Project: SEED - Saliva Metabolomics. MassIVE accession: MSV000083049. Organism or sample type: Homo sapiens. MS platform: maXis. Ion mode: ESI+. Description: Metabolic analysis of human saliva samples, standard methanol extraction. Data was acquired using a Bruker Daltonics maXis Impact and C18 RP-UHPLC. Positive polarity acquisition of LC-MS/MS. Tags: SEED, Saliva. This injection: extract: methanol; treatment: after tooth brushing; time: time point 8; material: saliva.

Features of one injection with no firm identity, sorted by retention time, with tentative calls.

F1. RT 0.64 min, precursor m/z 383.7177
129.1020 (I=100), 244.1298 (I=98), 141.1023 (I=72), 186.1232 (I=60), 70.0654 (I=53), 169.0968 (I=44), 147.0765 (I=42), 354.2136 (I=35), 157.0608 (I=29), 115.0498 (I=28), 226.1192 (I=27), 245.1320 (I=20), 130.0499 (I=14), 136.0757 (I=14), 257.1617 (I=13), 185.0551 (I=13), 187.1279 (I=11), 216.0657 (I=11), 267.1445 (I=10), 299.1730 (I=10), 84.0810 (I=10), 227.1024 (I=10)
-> Low-mass fragments fit 84.0810 C5H10N+, 70.0654 C4H8N+. Possible markers: 70.0654 (proline immonium).

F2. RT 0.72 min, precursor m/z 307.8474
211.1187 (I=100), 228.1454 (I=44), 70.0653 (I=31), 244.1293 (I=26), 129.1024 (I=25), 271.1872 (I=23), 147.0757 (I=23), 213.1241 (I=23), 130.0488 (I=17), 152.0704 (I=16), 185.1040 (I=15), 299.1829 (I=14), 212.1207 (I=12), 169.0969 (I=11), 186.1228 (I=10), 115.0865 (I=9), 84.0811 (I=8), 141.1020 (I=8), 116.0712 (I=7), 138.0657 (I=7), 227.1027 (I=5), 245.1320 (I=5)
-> Low-mass fragments fit 84.0811 C5H10N+, 70.0653 C4H8N+. Possible markers: 70.0653 (proline immonium).

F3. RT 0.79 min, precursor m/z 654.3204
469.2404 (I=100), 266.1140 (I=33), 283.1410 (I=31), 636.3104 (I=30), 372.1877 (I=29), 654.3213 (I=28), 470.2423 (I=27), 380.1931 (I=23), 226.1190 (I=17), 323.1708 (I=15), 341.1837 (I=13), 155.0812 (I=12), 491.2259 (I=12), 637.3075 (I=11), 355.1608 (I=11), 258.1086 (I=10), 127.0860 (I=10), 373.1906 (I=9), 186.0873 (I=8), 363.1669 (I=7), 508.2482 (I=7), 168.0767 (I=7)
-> Likely formula C27H43N9O10 ([M+H]+, ion C27H44N9O10+). A better scan would help confirm this. Estimated probability 0.79.
Fragment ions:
- 127.0860 C6H11N2O+
- 168.0767 C7H10N3O2+
- 186.0873 C7H12N3O3+
- 226.1190 C10H16N3O3+
- 636.3104 C27H42N9O9+ loss of H2O
- 654.3213 C27H44N9O10+ (precursor)

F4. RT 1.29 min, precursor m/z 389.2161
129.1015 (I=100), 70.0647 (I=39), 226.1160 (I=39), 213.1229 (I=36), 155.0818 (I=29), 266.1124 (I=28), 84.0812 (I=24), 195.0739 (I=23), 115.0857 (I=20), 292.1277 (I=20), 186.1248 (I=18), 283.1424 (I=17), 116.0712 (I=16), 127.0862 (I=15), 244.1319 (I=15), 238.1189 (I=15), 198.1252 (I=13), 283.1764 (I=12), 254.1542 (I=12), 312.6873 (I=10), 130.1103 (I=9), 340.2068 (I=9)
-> Low-mass fragments fit 116.0712 C5H10NO2+, 115.0857 C5H11N2O+, 84.0812 C5H10N+, 70.0647 C4H8N+. Possible markers: 84.0812 (lysine or pipecolate immonium), 70.0647 (proline immonium).

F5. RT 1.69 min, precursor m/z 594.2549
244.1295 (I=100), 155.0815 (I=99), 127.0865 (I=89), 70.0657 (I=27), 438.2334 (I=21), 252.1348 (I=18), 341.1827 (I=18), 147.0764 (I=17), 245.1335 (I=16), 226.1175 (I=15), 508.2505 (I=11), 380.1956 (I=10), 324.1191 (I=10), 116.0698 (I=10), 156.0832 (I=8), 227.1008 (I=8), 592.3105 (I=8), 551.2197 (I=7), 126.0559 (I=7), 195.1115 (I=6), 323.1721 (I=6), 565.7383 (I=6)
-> Precursor loses C3H2O3 to 508.2505. Low-mass fragments fit 116.0698 C5H10NO2+, 70.0657 C4H8N+. Possible markers: 70.0657 (proline immonium). Formula candidates: C24H40N3O14+ (94% of fragment height).

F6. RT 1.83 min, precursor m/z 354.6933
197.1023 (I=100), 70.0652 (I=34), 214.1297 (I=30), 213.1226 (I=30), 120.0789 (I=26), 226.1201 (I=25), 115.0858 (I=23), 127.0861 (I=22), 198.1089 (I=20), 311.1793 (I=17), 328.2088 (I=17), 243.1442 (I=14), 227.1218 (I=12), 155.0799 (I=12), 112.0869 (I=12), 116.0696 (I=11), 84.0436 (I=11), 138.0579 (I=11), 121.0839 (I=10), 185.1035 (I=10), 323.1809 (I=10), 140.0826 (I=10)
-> Low-mass fragments fit 116.0696 C5H10NO2+, 115.0858 C5H11N2O+, 70.0652 C4H8N+. Possible markers: 70.0652 (proline immonium).

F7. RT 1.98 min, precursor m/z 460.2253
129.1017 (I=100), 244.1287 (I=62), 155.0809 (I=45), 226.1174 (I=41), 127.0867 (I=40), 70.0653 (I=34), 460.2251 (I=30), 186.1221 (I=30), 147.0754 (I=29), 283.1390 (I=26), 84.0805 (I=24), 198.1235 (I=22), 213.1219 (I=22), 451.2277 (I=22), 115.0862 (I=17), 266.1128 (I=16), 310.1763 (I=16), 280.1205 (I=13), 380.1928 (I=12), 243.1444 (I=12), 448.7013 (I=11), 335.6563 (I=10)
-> Low-mass fragments fit 115.0862 C5H11N2O+, 84.0805 C5H10N+, 70.0653 C4H8N+. Possible markers: 84.0805 (lysine or pipecolate immonium), 70.0653 (proline immonium). Formula candidates: C27H30N3O4+ (92% of fragment height).

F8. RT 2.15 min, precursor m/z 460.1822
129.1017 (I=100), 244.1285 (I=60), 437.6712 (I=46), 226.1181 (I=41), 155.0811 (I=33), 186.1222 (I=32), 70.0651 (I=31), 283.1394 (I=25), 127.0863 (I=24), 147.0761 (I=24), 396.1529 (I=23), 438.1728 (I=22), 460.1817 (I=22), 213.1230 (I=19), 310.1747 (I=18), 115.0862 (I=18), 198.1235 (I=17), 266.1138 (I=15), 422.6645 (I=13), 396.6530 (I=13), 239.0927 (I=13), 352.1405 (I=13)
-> Low-mass fragments fit 115.0862 C5H11N2O+, 70.0651 C4H8N+. Possible markers: 70.0651 (proline immonium).

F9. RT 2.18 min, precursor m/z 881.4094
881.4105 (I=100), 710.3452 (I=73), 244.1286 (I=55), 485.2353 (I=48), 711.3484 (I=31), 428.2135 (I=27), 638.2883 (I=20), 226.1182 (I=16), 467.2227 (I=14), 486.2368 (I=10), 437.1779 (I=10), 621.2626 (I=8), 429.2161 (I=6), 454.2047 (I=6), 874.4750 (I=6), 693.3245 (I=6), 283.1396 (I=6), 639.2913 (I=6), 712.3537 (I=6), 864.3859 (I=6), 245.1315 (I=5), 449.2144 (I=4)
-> Tentative composition C36H57N12O14+. Another ion of the same compound would help confirm this. Estimated probability 0.68.
Fragment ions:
- 864.3859 C36H54N11O14+ loss of NH3
- 881.4105 C36H57N12O14+ (precursor)

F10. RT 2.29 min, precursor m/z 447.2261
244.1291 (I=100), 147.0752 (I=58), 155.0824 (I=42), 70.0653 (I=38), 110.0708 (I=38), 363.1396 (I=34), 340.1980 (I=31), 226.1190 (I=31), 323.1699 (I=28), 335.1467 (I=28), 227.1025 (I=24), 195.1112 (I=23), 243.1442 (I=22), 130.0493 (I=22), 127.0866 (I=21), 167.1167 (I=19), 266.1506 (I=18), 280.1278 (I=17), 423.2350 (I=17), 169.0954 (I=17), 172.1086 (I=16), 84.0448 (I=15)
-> Low-mass fragments fit 147.0752 C5H11N2O3+, 70.0653 C4H8N+. Possible markers: 70.0653 (proline immonium).

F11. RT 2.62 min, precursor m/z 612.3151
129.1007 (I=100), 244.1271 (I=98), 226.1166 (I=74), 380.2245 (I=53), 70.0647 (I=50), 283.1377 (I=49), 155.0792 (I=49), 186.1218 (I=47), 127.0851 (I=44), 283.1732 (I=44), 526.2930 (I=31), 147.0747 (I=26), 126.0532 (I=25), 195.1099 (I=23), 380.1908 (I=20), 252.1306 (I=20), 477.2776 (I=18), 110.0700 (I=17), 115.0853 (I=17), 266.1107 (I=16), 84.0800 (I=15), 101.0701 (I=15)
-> Low-mass fragments fit 147.0747 C5H11N2O3+, 115.0853 C5H11N2O+, 101.0701 C4H9N2O+, 84.0800 C5H10N+, 70.0647 C4H8N+. Possible markers: 84.0800 (lysine or pipecolate immonium), 70.0647 (proline immonium).

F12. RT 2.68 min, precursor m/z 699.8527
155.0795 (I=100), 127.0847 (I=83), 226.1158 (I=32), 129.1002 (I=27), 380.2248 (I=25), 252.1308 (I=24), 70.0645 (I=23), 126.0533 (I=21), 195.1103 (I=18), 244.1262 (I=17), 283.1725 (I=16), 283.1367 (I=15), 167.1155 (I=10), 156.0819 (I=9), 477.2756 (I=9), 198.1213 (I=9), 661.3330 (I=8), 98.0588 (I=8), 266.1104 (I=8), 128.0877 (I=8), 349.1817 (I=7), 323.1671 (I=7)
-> Low-mass fragments fit 70.0645 C4H8N+. Possible markers: 70.0645 (proline immonium).

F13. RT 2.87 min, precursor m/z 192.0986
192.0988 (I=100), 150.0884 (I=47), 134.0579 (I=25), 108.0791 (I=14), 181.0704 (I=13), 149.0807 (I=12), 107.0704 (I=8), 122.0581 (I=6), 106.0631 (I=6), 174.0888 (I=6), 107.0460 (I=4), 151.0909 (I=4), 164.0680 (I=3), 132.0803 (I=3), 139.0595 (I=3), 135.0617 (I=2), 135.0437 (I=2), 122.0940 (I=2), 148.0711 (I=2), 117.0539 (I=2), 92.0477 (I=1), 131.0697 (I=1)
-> Precursor loses H2O to 174.0888, C2H2O to 150.0884. Formula candidates: C6H14N3O4+ (75% of fragment height).

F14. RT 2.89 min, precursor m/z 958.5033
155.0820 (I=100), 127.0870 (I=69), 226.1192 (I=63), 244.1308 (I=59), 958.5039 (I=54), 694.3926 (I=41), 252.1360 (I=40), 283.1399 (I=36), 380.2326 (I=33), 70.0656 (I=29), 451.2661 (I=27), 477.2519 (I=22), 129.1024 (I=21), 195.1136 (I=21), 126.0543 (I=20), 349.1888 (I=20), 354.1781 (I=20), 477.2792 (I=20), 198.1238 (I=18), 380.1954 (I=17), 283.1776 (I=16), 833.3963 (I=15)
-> Low-mass fragments fit 70.0656 C4H8N+. Possible markers: 70.0656 (proline immonium).

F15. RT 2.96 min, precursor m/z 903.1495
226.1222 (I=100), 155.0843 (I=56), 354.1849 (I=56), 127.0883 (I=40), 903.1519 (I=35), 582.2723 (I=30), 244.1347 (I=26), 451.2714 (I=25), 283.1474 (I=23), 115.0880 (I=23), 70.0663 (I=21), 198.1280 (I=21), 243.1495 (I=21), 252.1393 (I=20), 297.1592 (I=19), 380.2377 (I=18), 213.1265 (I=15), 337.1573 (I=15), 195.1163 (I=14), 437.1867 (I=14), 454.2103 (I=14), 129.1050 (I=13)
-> Low-mass fragments fit 127.0883 C6H11N2O+, 115.0880 C5H11N2O+, 70.0663 C4H8N+. Possible markers: 70.0663 (proline immonium).

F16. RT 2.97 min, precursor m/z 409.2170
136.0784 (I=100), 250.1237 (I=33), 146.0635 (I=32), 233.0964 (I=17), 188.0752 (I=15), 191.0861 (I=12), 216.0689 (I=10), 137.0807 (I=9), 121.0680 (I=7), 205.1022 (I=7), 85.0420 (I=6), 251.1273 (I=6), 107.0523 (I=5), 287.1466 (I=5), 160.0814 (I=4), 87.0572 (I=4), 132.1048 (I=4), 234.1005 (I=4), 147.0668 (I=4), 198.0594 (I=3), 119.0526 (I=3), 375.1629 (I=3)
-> Formula candidates: C21H33N2O4S+ (90% of fragment height).

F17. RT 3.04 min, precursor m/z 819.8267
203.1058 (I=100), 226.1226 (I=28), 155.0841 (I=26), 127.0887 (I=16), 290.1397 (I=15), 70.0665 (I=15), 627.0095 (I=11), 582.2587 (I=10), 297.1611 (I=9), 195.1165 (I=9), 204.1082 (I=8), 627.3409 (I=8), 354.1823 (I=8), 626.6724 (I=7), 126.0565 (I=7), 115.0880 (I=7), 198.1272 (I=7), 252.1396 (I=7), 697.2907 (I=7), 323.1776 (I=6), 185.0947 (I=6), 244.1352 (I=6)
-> Low-mass fragments fit 115.0880 C5H11N2O+, 70.0665 C4H8N+.

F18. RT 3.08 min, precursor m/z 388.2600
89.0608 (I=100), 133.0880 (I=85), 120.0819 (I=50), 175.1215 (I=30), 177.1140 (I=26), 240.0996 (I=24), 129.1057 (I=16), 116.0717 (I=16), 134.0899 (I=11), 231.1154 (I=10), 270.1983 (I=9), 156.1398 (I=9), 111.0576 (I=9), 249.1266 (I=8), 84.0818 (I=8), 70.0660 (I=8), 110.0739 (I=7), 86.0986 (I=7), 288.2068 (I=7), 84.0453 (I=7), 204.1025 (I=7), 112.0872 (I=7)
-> Low-mass fragments fit 116.0717 C5H10NO2+, 89.0608 C4H9O2+, 84.0818 C5H10N+, 84.0453 C4H6NO+, 70.0660 C4H8N+. Possible markers: 89.0608 (polyethylene glycol unit).

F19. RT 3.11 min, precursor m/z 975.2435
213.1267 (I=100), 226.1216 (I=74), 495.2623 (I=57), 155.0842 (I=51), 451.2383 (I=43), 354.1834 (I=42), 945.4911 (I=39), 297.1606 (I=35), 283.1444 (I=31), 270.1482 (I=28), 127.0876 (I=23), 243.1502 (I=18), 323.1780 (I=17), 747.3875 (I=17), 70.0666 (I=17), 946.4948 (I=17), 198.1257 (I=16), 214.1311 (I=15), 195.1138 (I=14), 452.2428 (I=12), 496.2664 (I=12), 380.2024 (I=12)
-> Low-mass fragments fit 70.0666 C4H8N+. Possible markers: 70.0666 (proline immonium).

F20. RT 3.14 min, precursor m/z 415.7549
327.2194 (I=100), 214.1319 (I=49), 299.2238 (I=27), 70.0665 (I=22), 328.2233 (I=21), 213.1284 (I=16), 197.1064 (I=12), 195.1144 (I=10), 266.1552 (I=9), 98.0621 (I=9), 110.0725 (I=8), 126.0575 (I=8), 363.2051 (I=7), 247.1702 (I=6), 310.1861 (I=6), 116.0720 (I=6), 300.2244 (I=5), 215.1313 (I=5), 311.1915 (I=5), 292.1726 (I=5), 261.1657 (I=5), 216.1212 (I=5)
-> Low-mass fragments fit 116.0720 C5H10NO2+, 70.0665 C4H8N+. Possible markers: 70.0665 (proline immonium).

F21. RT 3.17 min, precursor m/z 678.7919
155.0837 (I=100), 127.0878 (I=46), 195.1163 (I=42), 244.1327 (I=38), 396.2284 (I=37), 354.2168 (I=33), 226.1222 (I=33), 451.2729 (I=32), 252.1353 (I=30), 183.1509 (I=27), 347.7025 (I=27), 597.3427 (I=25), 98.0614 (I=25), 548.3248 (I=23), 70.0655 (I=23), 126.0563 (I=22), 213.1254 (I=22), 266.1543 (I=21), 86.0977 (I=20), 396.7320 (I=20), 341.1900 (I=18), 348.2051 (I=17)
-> Low-mass fragments fit 86.0977 C5H12N+, 70.0655 C4H8N+. Possible markers: 86.0977 (leucine or isoleucine immonium), 70.0655 (proline immonium).

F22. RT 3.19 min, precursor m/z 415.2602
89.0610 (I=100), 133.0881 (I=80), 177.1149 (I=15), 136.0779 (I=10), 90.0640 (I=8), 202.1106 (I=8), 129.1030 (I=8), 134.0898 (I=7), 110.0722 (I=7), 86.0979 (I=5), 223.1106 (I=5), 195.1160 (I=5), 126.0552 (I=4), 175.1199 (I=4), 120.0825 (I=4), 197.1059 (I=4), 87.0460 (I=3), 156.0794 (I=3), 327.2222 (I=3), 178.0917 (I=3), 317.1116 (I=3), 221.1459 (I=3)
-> Low-mass fragments fit 89.0610 C4H9O2+, 86.0979 C5H12N+. Possible markers: 89.0610 (polyethylene glycol unit).
